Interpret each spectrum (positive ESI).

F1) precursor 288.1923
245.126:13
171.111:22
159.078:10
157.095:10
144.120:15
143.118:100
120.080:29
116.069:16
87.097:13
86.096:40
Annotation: Ion C13H26N3O4+, likely [M+H]+ of C13H25N3O4; structure open. Eluted at 1.6 min.
Possible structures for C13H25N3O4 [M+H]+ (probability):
  Gly-Ile-Val, CCC(C)C(NC(=O)CN)C(=O)NC(C(=O)O)C(C)C (15%)
  Gly-Leu-Val, CC(C)CC(NC(=O)CN)C(=O)NC(C(=O)O)C(C)C (14%)
  Leu-Gly-Val, CC(C)CC(N)C(=O)NCC(=O)NC(C(=O)O)C(C)C (7%)
  none of these (64%)
Peak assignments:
  86.096 = C5H12N+
  143.118 = C7H15N2O+

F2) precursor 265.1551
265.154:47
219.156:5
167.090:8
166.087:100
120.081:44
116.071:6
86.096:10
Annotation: Ion C14H21N2O3+, likely [M+H]+ of C14H20N2O3; structure open. Class: Carboxylic acids and derivatives. A better scan would help confirm this. Eluted at 1.6 min.
Peak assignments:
  86.096 = C5H12N+
  116.071 = C5H10NO2+
  166.087 = C9H12NO2+ (C5H9NO lost)
  265.154 = C14H21N2O3+ precursor

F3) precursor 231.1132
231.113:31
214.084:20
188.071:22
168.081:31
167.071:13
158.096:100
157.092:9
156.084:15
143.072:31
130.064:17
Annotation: [M+H]+ of C13H14N2O2, probably Tetrahydroharman-3-carboxylic acid, CC1NC(C(=O)O)Cc2c1[nH]c1ccccc21. Class: Harmala alkaloids. A better scan would help confirm this. Eluted at 1.6 min.
Possible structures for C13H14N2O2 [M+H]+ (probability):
  Tetrahydroharman-3-carboxylic acid, CC1NC(C(=O)O)Cc2c1[nH]c1ccccc21 (80%)
  none of these (20%)
Peak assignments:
  158.096 = C11H12N+ (C2H3NO2 lost)
  168.081 = C12H10N+ (CH5NO2 lost)
  188.071 = C11H10NO2+ (C2H5N lost)
  231.113 = C13H15N2O2+ precursor

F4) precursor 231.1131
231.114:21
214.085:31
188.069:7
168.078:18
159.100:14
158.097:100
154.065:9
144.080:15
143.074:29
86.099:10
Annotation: Tentatively Tetrahydroharman-3-carboxylic acid, CC1NC(C(=O)O)Cc2c1[nH]c1ccccc21 (C13H14N2O2, [M+H]+). Class: Harmala alkaloids. A better scan would help confirm this. Eluted at 1.7 min.
Possible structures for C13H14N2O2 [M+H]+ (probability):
  Tetrahydroharman-3-carboxylic acid, CC1NC(C(=O)O)Cc2c1[nH]c1ccccc21 (68%)
  CC1c2c([nH]c3ccccc23)CNC1C(=O)O (3%)
  none of these (29%)
Peak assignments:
  143.074 = C10H9N+•
  144.080 = C10H10N+ (C3H5NO2 lost)
  154.065 = C11H8N+ (C2H7NO2 lost)
  158.097 = C11H12N+ (C2H3NO2 lost)
  231.114 = C13H15N2O2+ precursor

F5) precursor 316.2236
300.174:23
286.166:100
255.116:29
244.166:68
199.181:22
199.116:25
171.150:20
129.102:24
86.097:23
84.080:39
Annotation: Ion C15H30N3O4+, likely [M+H]+ of C15H29N3O4; structure open. Eluted at 1.7 min.
Peak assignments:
  84.080 = C5H10N+
  86.097 = C5H12N+
  129.102 = C6H13N2O+
  199.181 = C11H23N2O+
  244.166 = C11H22N3O3+ (C4H8O lost)

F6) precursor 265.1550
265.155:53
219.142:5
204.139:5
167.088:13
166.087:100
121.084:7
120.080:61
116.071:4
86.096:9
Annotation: Ion C14H21N2O3+, likely [M+H]+ of C14H20N2O3; structure open. Class: Carboxylic acids and derivatives. A better scan would help confirm this. Eluted at 1.7 min.
Possible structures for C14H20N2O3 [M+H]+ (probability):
  2-(5-aminopentanoylamino)-3-phenylpropanoic acid, NCCCCC(=O)NC(Cc1ccccc1)C(=O)O (13%)
  Valylphenylalanine, CC(C)C(N)C(=O)NC(Cc1ccccc1)C(=O)O (6%)
  none of these (81%)
Peak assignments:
  86.096 = C5H12N+
  116.071 = C5H10NO2+
  166.087 = C9H12NO2+ (C5H9NO lost)
  204.139 = C13H18NO+ (CH3NO2 lost)
  265.155 = C14H21N2O3+ precursor

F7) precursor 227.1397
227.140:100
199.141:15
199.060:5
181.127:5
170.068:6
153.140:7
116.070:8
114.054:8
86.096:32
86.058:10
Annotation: Composition C11H19N2O3+; not identified further. Eluted at 1.7 min.

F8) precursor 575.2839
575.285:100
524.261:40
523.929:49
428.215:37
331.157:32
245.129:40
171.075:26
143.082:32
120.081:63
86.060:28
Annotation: Tentatively NC(=O)CCC(NC(=O)C1CCCN1C(=O)C1CCCN1C(=O)C(N)Cc1ccccc1)C(=O)NC(CO)C(=O)O or a related isomer (C27H38N6O8, [M+H]+). Class: Polypeptides. A better scan would help confirm this. Eluted at 1.7 min.
Possible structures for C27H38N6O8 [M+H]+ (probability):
  NC(=O)CCC(NC(=O)C1CCCN1C(=O)C1CCCN1C(=O)C(N)Cc1ccccc1)C(=O)NC(CO)C(=O)O (70%)
  none of these (30%)
Peak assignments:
  86.060 = C4H8NO+
  143.082 = C6H11N2O2+
  171.075 = C5H9N5O2+•
  245.129 = C14H17N2O2+
  331.157 = C8H23N6O8+
  428.215 = C18H30N5O7+
  575.285 = C27H39N6O8+ precursor

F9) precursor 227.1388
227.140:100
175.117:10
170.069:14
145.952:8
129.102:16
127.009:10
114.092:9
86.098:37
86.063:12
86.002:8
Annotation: By mass alone: 129.102 C6H13N2O+, 114.092 C6H12NO+. Eluted at 1.7 min.

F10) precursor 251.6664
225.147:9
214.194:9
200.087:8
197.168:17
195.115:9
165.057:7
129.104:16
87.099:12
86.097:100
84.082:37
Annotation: Unknown. Eluted at 1.7 min.

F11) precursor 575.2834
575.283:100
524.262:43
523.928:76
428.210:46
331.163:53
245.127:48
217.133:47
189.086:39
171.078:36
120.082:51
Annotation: Composition C27H39N6O8+; not identified further. Class: Polypeptides. A better scan would help confirm this. Eluted at 1.7 min.
Peak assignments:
  171.078 = C10H9N3+•
  189.086 = C7H13N2O4+
  217.133 = C13H17N2O+
  245.127 = C12H15N5O+•
  575.283 = C27H39N6O8+ precursor

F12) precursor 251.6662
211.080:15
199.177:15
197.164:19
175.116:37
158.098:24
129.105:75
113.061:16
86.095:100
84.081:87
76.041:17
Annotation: No annotation. Eluted at 1.7 min.

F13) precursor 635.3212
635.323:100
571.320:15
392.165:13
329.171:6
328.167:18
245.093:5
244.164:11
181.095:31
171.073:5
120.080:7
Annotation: Unknown. Eluted at 1.7 min.

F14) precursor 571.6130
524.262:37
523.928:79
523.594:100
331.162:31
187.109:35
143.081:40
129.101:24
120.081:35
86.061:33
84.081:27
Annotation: By mass alone: 143.081 C6H11N2O2+, 84.081 C5H10N+. Eluted at 1.7 min.

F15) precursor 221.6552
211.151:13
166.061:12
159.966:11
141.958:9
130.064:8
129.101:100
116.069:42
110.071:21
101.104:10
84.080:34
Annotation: Unassigned. Eluted at 1.7 min.

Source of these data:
Organism listed for the study: Homo sapiens
MS platform: maXis
Method: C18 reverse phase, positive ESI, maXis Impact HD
Strain: Pseudomonas sp. 2 1 26
Setting: aerobic
Material: culture supernatant
Extract: SPE, 100% methanol elution
Medium: reinforced clostridial medium
Study: HMP cultures full set
